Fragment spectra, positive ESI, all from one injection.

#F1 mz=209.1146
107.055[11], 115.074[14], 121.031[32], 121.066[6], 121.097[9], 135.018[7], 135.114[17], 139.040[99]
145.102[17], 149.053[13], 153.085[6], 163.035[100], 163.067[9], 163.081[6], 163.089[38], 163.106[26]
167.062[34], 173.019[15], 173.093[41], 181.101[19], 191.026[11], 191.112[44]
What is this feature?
Losses from the precursor: 2 H2O to 173.093, C2H2O3 to 135.114. Formula: undetermined. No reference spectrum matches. RT 13.8 min.

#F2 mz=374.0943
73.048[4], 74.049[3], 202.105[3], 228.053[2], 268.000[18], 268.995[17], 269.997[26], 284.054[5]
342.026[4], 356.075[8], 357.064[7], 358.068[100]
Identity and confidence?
Ranked ion formulas (unconfirmed): C15H18F2N3O4S+ (score 0.60, explains 79%). Top candidate: [M+H]+ of C15H17F2N3O4S. Under C15H18F2N3O4S+: fragment formulas: 358.068 C14H14F2N3O4S+, 269.997 C9H5FN3O4S+. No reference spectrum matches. RT 13.9 min.

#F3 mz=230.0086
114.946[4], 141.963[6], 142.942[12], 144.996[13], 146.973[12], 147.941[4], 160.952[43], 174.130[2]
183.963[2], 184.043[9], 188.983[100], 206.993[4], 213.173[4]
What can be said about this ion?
Likely inorganic or metal-containing ion. Confidence 0.80. RT 14.0 min.

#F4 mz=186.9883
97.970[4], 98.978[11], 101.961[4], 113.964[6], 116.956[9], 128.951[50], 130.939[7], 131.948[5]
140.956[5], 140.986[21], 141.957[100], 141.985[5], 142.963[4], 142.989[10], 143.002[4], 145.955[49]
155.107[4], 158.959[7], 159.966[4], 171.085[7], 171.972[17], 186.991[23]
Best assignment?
Likely inorganic or metal-containing ion. Confidence 0.80. RT 14.1 min.

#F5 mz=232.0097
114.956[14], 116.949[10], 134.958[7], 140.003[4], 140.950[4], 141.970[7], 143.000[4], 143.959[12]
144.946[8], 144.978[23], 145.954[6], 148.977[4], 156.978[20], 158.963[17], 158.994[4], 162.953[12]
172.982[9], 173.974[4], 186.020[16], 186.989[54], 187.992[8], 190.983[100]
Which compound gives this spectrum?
Losses from the precursor: CH3NO to 186.989, C2H5NO2 to 156.978. Ranked ion formulas (unconfirmed): C8H10NO3S2+ (score 0.52, explains 60%). Top candidate: [M+H]+ of C8H9NO3S2. Under C8H10NO3S2+: assigned ions: 190.983 C6H7O3S2+, 186.989 C7H7O2S2+, 162.953 C4H3O3S2+, 158.994 C6H7OS2+, 156.978 C6H5OS2+, 144.978 C5H5OS2+, 143.959 C4H2NOS2+, 143.000 C6H7S2+, 134.958 C3H3O2S2+. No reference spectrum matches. RT 14.1 min.

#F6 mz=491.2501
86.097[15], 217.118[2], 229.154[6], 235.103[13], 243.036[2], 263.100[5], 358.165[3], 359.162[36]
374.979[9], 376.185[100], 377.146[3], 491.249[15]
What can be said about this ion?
C24H35N4O7+; most likely C24H34N4O7 as [M+H]+. No structure assigned. Confidence 0.81. RT 14.1 min.
Annotated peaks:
491.249: C24H35N4O7+ (precursor)
376.185: C19H26N3O5+ loss of C5H9NO2
359.162: C19H23N2O5+ loss of C5H12N2O2
263.100: C8H15N4O6+
235.103: C7H15N4O5+
229.154: C11H21N2O3+
86.097: C5H12N+
Ranked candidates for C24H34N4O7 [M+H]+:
CC(C)CC(NC(=O)C(Cc1ccccc1)NC(=O)C(N)CC(=O)O)C(=O)N1CCCC1C(=O)O (in silico) (0.07)
CCC(C)C(NC(=O)C(Cc1ccccc1)NC(=O)C(N)CC(=O)O)C(=O)N1CCCC1C(=O)O (in silico) (0.06)
not listed (0.87)

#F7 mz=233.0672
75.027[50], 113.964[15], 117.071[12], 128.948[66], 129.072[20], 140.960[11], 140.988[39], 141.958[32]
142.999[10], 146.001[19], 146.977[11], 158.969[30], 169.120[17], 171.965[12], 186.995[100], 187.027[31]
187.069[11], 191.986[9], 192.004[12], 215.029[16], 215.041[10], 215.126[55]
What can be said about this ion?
Likely metal adduct ion. Confidence 0.55. RT 14.1 min.

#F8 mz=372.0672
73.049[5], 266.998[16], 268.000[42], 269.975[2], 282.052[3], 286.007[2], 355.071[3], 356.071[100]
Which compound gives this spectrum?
Formula: undetermined. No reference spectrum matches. RT 14.2 min.

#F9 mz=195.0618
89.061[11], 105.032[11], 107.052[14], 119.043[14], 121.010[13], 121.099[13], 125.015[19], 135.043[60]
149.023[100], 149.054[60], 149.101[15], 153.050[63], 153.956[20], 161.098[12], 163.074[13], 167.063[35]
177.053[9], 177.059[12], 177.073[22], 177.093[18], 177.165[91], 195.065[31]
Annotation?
Losses from the precursor: C2H4O2 to 135.043. By mass alone: 89.061 C4H9O2+. Formula: undetermined. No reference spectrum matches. RT 14.4 min.

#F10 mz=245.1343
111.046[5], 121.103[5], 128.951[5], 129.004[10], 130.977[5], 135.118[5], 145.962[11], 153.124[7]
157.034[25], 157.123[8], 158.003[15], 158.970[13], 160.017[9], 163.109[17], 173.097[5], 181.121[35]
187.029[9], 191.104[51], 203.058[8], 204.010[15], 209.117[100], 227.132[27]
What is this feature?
Losses from the precursor: 3 H2O to 191.104. By mass alone: 135.118 C10H15+. Formula: undetermined. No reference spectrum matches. RT 14.5 min.

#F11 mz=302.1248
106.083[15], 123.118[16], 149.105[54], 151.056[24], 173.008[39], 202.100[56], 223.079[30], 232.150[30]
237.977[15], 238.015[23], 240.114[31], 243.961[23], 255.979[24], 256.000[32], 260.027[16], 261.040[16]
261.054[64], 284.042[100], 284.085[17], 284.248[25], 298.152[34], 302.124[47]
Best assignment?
By mass alone: 123.118 C9H15+. Formula: undetermined. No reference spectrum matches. RT 14.5 min.

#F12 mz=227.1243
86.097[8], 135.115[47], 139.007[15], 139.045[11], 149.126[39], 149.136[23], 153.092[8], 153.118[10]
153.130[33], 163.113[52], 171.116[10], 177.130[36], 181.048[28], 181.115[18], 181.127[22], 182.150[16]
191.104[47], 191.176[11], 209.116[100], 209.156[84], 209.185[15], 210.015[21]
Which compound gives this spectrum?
Losses from the precursor: H2O to 209.116, 2 H2O to 191.104. By mass alone: 153.130 C10H17O+, 86.097 C5H12N+. Formula: undetermined. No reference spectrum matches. RT 14.5 min.

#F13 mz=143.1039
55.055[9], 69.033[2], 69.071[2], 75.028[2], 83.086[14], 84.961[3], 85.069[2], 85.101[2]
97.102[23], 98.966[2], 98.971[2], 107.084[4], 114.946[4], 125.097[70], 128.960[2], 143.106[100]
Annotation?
Formula: undetermined. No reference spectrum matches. RT 14.5 min.

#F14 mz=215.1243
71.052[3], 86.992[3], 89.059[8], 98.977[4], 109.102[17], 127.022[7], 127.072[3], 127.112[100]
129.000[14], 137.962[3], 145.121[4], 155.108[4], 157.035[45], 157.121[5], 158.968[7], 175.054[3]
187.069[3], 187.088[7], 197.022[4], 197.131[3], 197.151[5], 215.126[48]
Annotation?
By mass alone: 109.102 C8H13+, 89.059 C4H9O2+. Formula: undetermined. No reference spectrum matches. RT 14.5 min.

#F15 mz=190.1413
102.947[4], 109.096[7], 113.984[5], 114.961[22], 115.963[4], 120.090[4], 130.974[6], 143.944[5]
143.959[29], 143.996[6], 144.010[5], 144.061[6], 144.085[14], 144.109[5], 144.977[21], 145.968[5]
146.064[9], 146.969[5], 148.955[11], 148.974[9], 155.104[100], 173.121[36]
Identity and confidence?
The ion is C9H20NO3+. A better scan would help confirm this. RT 14.7 min.

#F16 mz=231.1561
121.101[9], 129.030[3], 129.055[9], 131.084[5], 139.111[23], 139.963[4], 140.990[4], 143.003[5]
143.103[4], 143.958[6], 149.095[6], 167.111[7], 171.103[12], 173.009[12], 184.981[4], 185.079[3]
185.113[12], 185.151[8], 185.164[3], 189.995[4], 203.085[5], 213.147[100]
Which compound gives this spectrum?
Ion formula probably C12H23O4+. This ion alone may not settle the call. Confidence 0.68. RT 14.8 min.
Annotated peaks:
213.147: C12H21O3+ loss of H2O
171.103: C9H15O3+ loss of C3H8O
149.095: C10H13O+ loss of C2H10O3
139.111: C9H15O+ loss of C3H8O3
131.084: C10H11+ loss of C2H12O4
129.055: C6H9O3+ loss of C6H14O
121.101: C9H13+ loss of C3H10O4

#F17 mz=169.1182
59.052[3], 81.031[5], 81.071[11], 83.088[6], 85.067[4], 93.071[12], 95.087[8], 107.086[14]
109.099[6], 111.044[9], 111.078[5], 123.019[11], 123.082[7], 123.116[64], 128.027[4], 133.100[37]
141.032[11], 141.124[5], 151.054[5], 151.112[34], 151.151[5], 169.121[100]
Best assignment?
Formula: undetermined. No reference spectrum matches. RT 15.2 min.

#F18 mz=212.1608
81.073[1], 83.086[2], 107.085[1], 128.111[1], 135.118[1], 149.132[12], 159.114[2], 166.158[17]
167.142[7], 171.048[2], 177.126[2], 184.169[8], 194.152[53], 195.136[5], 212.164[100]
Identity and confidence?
Losses from the precursor: H2O to 194.152, CH3NO to 167.142. Ranked ion formulas (unconfirmed): C10H23NNaO2+ (score 0.10, explains 74%). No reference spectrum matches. RT 15.4 min.

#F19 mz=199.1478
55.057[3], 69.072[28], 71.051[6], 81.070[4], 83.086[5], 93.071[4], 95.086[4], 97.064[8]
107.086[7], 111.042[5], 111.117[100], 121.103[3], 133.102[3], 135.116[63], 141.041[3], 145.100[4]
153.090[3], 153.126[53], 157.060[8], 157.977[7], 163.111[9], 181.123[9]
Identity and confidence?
Ion formula probably C15H19+. Confidence 0.57. RT 15.8 min.
Annotated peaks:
145.100: C11H13+ loss of C4H6
135.116: C10H15+ loss of C5H4
111.117: C8H15+ loss of C7H4
107.086: C8H11+ loss of C7H8
95.086: C7H11+ loss of C8H8
93.071: C7H9+ loss of C8H10
83.086: C6H11+ loss of C9H8
81.070: C6H9+ loss of C9H10
69.072: C5H9+ loss of C10H10

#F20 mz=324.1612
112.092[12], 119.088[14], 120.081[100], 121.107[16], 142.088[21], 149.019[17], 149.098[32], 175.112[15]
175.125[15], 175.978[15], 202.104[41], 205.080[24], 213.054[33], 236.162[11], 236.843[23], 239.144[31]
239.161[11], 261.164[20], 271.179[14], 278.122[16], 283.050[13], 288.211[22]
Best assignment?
Losses from the precursor: C2H6O to 278.122. Formula: undetermined. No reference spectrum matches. RT 16.0 min.

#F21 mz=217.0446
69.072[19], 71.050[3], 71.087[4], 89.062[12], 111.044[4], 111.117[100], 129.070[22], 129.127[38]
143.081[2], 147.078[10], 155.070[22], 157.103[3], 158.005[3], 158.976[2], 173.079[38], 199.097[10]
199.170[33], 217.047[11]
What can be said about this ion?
Formula: undetermined. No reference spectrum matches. RT 16.2 min.

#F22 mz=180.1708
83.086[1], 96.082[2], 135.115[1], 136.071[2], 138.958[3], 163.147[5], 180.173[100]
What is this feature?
Losses from the precursor: C2H7N to 135.115. Formula: undetermined. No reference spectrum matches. RT 16.3 min.

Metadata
MS platform: TripleTOF 5600
Run type: blank
Method: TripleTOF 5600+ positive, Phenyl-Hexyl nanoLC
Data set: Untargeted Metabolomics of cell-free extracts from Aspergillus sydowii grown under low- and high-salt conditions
